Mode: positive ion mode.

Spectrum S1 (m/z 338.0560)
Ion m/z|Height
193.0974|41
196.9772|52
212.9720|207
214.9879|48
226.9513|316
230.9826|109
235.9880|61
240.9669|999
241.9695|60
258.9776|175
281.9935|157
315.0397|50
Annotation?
Reads as inorganic or metal-containing ion. Confidence 0.80. Observed at 4.5 min.

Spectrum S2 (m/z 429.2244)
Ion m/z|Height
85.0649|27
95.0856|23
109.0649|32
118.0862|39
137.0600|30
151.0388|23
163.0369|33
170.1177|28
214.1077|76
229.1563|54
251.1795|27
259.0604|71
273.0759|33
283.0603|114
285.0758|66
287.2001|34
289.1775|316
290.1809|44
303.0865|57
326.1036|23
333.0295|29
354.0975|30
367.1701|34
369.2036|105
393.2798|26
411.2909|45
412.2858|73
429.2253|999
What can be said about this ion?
Best ion formula, uncertain: C23H34NaO6+. Observed at 4.4 min.

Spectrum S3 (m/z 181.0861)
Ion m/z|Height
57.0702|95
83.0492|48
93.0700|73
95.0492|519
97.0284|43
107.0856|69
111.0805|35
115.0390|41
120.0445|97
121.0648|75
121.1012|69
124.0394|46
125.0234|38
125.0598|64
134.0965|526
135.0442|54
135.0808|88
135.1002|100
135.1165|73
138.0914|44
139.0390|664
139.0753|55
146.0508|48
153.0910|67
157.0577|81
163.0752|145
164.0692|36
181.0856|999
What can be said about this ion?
C10H13O3+; most likely C10H12O3 as [M+H]+. No structure assigned. Confidence 0.76. Observed at 4.4 min.
Assigned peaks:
- m/z 181.0856 C10H13O3+ (precursor)
- m/z 163.0752 C10H11O2+ (loss of H2O)
- m/z 153.0910 C9H13O2+ (loss of CO)
- m/z 139.0753 C8H11O2+ (loss of C2H2O)
- m/z 139.0390 C7H7O3+ (loss of C3H6)
- m/z 135.0808 C9H11O+ (loss of CH2O2)
- m/z 135.0442 C8H7O2+ (loss of C2H6O)
- m/z 125.0598 C7H9O2+ (loss of C3H4O)
- m/z 125.0234 C6H5O3+ (loss of C4H8)
- m/z 121.0648 C8H9O+ (loss of C2H4O2)
- m/z 115.0390 C5H7O3+ (loss of C5H6)
- m/z 111.0805 C7H11O+ (loss of C3H2O2)
- m/z 107.0856 C8H11+ (loss of C2H2O3)
- m/z 97.0284 C5H5O2+ (loss of C5H8O)
- m/z 95.0492 C6H7O+ (loss of C4H6O2)
- m/z 93.0700 C7H9+ (loss of C3H4O3)
- m/z 83.0492 C5H7O+ (loss of C5H6O2)
- m/z 57.0702 C4H9+ (loss of C6H4O3)

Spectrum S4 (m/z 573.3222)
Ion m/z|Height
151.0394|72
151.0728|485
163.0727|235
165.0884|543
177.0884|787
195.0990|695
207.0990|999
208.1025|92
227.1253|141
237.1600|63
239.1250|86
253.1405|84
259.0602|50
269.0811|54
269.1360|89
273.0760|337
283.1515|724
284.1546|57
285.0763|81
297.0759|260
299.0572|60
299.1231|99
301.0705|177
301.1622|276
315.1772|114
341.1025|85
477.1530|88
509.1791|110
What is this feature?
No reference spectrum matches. Tentative formulas, best first: C31H50NaO6S+ 0.08. Observed at 4.5 min.

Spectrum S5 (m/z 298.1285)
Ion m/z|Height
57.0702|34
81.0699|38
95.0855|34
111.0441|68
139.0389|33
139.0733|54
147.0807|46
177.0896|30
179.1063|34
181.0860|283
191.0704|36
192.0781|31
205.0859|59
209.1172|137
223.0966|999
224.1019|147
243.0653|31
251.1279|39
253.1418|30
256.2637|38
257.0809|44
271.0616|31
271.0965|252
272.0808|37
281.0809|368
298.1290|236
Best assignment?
Best ion formula, uncertain: C14H20NO6+. Confidence 0.81. Observed at 4.4 min.
Assigned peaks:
- m/z 298.1290 C14H20NO6+ (precursor)
- m/z 223.0966 C12H15O4+ (loss of C2H5NO2)
- m/z 209.1172 C12H17O3+ (loss of C2H3NO3)
- m/z 205.0859 C12H13O3+ (loss of C2H7NO3)
- m/z 181.0860 C10H13O3+ (loss of C4H7NO3)
- m/z 147.0807 C10H11O+ (loss of C4H9NO5)
- m/z 111.0441 C6H7O2+ (loss of C8H13NO4)

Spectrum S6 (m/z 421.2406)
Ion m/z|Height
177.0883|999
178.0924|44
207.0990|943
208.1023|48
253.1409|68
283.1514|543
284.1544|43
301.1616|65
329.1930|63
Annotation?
[M+H]+ of C16H32N6O7, probably COCOCN(COC)c1nc(N(COC)COC)nc(N(COC)COC)n1. Confidence 0.76. Observed at 4.5 min.
Assigned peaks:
- m/z 329.1930 C13H25N6O4+ (loss of C3H8O3)
- m/z 301.1616 C11H21N6O4+ (loss of C5H12O3)
- m/z 207.0990 C8H11N6O+
- m/z 177.0883 C7H9N6+
Possible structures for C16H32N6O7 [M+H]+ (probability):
- 0.76 COCOCN(COC)c1nc(N(COC)COC)nc(N(COC)COC)n1
- 0.24 something else

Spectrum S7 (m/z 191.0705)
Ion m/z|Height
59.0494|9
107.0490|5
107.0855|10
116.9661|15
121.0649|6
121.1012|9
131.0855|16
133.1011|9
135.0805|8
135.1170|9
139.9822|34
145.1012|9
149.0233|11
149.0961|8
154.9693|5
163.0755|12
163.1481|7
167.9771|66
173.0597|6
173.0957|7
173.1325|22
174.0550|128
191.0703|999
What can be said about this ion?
Best ion formula, uncertain: C11H11O3+. Possibly formed in the source. Observed at 4.4 min.

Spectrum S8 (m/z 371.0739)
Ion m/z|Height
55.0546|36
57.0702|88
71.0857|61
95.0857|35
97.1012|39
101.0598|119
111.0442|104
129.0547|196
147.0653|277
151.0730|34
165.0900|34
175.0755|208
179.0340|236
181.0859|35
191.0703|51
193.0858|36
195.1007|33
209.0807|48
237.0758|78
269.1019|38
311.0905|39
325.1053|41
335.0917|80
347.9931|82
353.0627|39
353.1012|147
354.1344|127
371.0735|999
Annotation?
Best ion formula, uncertain: C17H16NaO8+. Confidence 0.58. Observed at 4.5 min.
Assigned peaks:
- m/z 371.0735 C17H16NaO8+ (precursor)
- m/z 353.0627 C17H14NaO7+ (loss of H2O)
- m/z 237.0758 C12H13O5+ (loss of C5H3NaO3)
- m/z 209.0807 C11H13O4+ (loss of C6H3NaO4)
- m/z 193.0858 C11H13O3+ (loss of C6H3NaO5)
- m/z 191.0703 C11H11O3+ (loss of C6H5NaO5)
- m/z 181.0859 C10H13O3+ (loss of C7H3NaO5)
- m/z 179.0340 C9H7O4+ (loss of C8H9NaO4)
- m/z 175.0755 C11H11O2+ (loss of C6H5NaO6)
- m/z 147.0653 C6H11O4+
- m/z 129.0547 C6H9O3+
- m/z 111.0442 C6H7O2+
- m/z 101.0598 C5H9O2+
- m/z 95.0857 C7H11+
- m/z 71.0857 C5H11+
- m/z 57.0702 C4H9+
- m/z 55.0546 C4H7+

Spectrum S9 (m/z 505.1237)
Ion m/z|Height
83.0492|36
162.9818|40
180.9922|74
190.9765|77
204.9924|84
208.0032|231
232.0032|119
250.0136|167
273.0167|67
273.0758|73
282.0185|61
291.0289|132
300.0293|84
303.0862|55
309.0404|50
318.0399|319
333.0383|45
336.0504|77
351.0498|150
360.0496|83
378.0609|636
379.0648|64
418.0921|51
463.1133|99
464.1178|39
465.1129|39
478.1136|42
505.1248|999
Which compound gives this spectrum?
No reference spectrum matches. Formula: undetermined. Neutral losses: C2H2O to 463.1133. By mass alone: 83.0492 C5H7O+. Observed at 4.4 min.

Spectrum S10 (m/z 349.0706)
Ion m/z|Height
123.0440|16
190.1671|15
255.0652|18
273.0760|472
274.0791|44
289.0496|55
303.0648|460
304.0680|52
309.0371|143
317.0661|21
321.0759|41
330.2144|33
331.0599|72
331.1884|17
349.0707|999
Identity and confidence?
C20H13O6+; most likely C20H12O6 as [M+H]+. No structure assigned. Observed at 4.4 min.

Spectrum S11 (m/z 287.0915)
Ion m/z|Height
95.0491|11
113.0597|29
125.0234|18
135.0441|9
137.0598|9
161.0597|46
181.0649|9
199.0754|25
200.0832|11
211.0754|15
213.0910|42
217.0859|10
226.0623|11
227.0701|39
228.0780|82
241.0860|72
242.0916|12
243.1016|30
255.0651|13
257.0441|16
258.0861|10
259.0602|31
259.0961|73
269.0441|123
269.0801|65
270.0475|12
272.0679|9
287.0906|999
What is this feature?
C16H15O5+; most likely C16H14O5 as [M+H]+. No structure assigned. Confidence 0.84. Observed at 4.4 min.
Assigned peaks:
- m/z 287.0906 C16H15O5+ (precursor)
- m/z 269.0801 C16H13O4+ (loss of H2O)
- m/z 259.0961 C15H15O4+ (loss of CO)
- m/z 259.0602 C14H11O5+ (loss of C2H4)
- m/z 257.0441 C14H9O5+ (loss of C2H6)
- m/z 255.0651 C15H11O4+ (loss of CH4O)
- m/z 243.1016 C15H15O3+ (loss of CO2)
- m/z 241.0860 C15H13O3+ (loss of CH2O2)
- m/z 228.0780 C14H12O3+•
- m/z 227.0701 C14H11O3+ (loss of C2H4O2)
- m/z 217.0859 C13H13O3+ (loss of C3H2O2)
- m/z 213.0910 C14H13O2+ (loss of C2H2O3)
- m/z 211.0754 C14H11O2+ (loss of C2H4O3)
- m/z 199.0754 C13H11O2+ (loss of C3H4O3)
- m/z 181.0649 C13H9O+ (loss of C3H6O4)
- m/z 161.0597 C10H9O2+ (loss of C6H6O3)
- m/z 137.0598 C8H9O2+ (loss of C8H6O3)
- m/z 135.0441 C8H7O2+ (loss of C8H8O3)
- m/z 125.0234 C6H5O3+ (loss of C10H10O2)
- m/z 113.0597 C6H9O2+ (loss of C10H6O3)
- m/z 95.0491 C6H7O+ (loss of C10H8O4)
Possible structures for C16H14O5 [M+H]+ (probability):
- 0.06 COc1cccc2c1C(=O)OCc1cc(C)cc(O)c1O2
- 0.04 COc1cc(O)cc2c1OC(=O)c1c(O)cc(C)cc1C2
- 0.90 something else

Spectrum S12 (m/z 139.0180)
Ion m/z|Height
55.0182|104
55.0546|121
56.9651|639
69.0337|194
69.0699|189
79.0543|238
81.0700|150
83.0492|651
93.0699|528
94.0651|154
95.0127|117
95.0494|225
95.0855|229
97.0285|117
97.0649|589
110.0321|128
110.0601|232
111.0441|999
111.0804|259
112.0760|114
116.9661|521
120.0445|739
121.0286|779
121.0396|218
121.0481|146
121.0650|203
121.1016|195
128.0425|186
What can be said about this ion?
Reads as calcium adduct ion (CaC4H7N2O+). A better scan would help confirm this. Confidence 0.77. Observed at 4.5 min.

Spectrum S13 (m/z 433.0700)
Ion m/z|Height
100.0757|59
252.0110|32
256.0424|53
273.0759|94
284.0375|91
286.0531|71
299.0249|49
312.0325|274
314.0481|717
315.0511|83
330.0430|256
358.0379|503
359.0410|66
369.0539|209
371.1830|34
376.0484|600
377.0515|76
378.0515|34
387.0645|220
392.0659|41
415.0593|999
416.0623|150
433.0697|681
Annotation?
Reads as iron adduct ion (FeC18H21N2O7+). Confidence 0.57. Observed at 4.5 min.

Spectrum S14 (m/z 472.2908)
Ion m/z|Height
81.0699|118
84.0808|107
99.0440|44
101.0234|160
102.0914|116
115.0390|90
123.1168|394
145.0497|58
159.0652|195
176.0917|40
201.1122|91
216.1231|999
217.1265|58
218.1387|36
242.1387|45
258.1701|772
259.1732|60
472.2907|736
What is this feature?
Best ion formula, uncertain: C24H42NO8+. A better scan would help confirm this. Confidence 0.77. Observed at 4.5 min.
Assigned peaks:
- m/z 472.2907 C24H42NO8+ (precursor)
- m/z 258.1701 C13H24NO4+
- m/z 242.1387 C12H20NO4+
- m/z 216.1231 C10H18NO4+
- m/z 201.1122 C10H17O4+
- m/z 176.0917 C7H14NO4+
- m/z 159.0652 C7H11O4+
- m/z 145.0497 C6H9O4+
- m/z 123.1168 C9H15+
- m/z 115.0390 C5H7O3+
- m/z 102.0914 C5H12NO+
- m/z 101.0234 C4H5O3+
- m/z 99.0440 C5H7O2+
- m/z 84.0808 C5H10N+
- m/z 81.0699 C6H9+

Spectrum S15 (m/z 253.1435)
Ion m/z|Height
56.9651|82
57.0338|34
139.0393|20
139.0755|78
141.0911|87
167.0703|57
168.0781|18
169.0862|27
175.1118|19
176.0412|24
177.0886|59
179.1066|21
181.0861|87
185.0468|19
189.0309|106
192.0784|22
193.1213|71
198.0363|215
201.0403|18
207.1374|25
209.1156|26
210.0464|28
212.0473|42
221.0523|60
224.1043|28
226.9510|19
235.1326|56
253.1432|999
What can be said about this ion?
C14H21O4+; most likely C14H20O4 as [M+H]+. No structure assigned. Observed at 4.4 min.

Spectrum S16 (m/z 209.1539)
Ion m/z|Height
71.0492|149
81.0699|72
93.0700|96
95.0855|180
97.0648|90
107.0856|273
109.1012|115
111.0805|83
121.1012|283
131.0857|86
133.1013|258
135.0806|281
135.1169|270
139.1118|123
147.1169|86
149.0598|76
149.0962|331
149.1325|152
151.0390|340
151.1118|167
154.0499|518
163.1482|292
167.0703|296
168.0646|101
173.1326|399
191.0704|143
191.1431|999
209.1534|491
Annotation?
C13H21O2+; most likely C13H20O2 as [M+H]+. No structure assigned. Confidence 0.85. Observed at 4.4 min.
Assigned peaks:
- m/z 209.1534 C13H21O2+ (precursor)
- m/z 191.1431 C13H19O+ (loss of H2O)
- m/z 173.1326 C13H17+ (loss of 2 H2O)
- m/z 163.1482 C12H19+ (loss of CH2O2)
- m/z 151.1118 C10H15O+ (loss of C3H6O)
- m/z 149.1325 C11H17+ (loss of C2H4O2)
- m/z 149.0962 C10H13O+ (loss of C3H8O)
- m/z 147.1169 C11H15+ (loss of C2H6O2)
- m/z 139.1118 C9H15O+ (loss of C4H6O)
- m/z 135.1169 C10H15+ (loss of C3H6O2)
- m/z 135.0806 C9H11O+ (loss of C4H10O)
- m/z 133.1013 C10H13+ (loss of C3H8O2)
- m/z 131.0857 C10H11+ (loss of C3H10O2)
- m/z 121.1012 C9H13+ (loss of C4H8O2)
- m/z 111.0805 C7H11O+ (loss of C6H10O)
- m/z 109.1012 C8H13+ (loss of C5H8O2)
- m/z 107.0856 C8H11+ (loss of C5H10O2)
- m/z 97.0648 C6H9O+ (loss of C7H12O)
- m/z 95.0855 C7H11+ (loss of C6H10O2)
- m/z 93.0700 C7H9+ (loss of C6H12O2)
- m/z 81.0699 C6H9+ (loss of C7H12O2)
- m/z 71.0492 C4H7O+ (loss of C9H14O)
Possible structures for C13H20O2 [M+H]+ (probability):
- 0.14 CC(=O)C=CC12OC1(C)CCCC2(C)C
- 0.86 something else

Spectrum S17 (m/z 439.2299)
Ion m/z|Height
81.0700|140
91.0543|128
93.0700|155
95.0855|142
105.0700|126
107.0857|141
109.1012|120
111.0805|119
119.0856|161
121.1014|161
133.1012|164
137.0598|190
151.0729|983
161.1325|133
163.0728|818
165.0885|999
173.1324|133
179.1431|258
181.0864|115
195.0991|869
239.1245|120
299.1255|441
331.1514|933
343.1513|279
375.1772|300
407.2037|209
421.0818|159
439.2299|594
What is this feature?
Best ion formula, uncertain: C21H36NaO8+. Confidence 0.59. Observed at 4.5 min.
Assigned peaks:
- m/z 439.2299 C21H36NaO8+ (precursor)
- m/z 407.2037 C20H32NaO7+ (loss of CH4O)
- m/z 239.1245 C11H20NaO4+
- m/z 195.0991 C9H16NaO3+
- m/z 181.0864 C10H13O3+
- m/z 179.1431 C12H19O+
- m/z 173.1324 C13H17+
- m/z 165.0885 C8H14NaO2+
- m/z 163.0728 C8H12NaO2+
- m/z 161.1325 C12H17+
- m/z 151.0729 C7H12NaO2+
- m/z 137.0598 C8H9O2+
- m/z 133.1012 C10H13+
- m/z 121.1014 C9H13+
- m/z 119.0856 C9H11+
- m/z 111.0805 C7H11O+
- m/z 109.1012 C8H13+
- m/z 107.0857 C8H11+
- m/z 105.0700 C8H9+
- m/z 95.0855 C7H11+
- m/z 93.0700 C7H9+
- m/z 91.0543 C7H7+
- m/z 81.0700 C6H9+

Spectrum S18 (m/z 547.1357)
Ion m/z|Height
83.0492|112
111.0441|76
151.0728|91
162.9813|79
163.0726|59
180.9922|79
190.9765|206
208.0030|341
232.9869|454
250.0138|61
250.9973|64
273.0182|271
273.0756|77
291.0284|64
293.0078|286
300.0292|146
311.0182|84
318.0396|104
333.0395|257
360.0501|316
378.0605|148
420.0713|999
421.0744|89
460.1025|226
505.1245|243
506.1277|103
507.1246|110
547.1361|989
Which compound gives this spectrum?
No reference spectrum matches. Formula: undetermined. Neutral losses: C2H2O to 505.1245. By mass alone: 111.0441 C6H7O2+, 83.0492 C5H7O+. Observed at 4.5 min.

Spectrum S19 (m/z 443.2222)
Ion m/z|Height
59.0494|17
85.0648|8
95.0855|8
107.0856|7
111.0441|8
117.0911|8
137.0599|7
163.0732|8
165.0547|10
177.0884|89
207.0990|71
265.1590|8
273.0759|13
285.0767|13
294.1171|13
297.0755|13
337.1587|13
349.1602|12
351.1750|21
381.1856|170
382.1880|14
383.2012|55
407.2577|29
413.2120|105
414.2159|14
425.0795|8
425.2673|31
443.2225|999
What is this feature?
[M+Na]+ of C16H32N6O7; a weak lead is COCOCN(COC)c1nc(N(COC)COC)nc(N(COC)COC)n1 or something close to it. Confidence 0.51. Observed at 4.5 min.
Assigned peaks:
- m/z 443.2225 C16H32N6NaO7+ (precursor)
- m/z 413.2120 C15H30N6NaO6+ (loss of CH2O)
- m/z 383.2012 C14H28N6NaO5+ (loss of C2H4O2)
- m/z 381.1856 C14H26N6NaO5+ (loss of C2H6O2)
- m/z 351.1750 C13H24N6NaO4+ (loss of C3H8O3)
- m/z 337.1587 C12H22N6NaO4+ (loss of C4H10O3)
- m/z 294.1171 C10H17N5NaO4+ (loss of C6H15NO3)
- m/z 165.0547 C9H9O3+
- m/z 137.0599 C8H9O2+
- m/z 117.0911 C6H13O2+
- m/z 111.0441 C6H7O2+
- m/z 107.0856 C8H11+
- m/z 95.0855 C7H11+
- m/z 85.0648 C5H9O+
- m/z 59.0494 C3H7O+
Possible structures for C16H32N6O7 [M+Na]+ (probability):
- 0.27 COCOCN(COC)c1nc(N(COC)COC)nc(N(COC)COC)n1
- 0.12 COCN(COC)c1nc(N(COC)COC)nc(N(COC)COCCO)n1 (in silico)
- 0.61 something else

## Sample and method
Species: Alternaria
Acquired on: Q Exactive
Preparation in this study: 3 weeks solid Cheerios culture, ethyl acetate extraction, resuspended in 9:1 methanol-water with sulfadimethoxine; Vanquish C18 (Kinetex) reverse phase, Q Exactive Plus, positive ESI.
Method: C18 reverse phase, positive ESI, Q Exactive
Material: fungal culture extract
Extract: ethyl acetate
Time: 3 weeks
Project: Chemical and Genetic Fungal Diversity
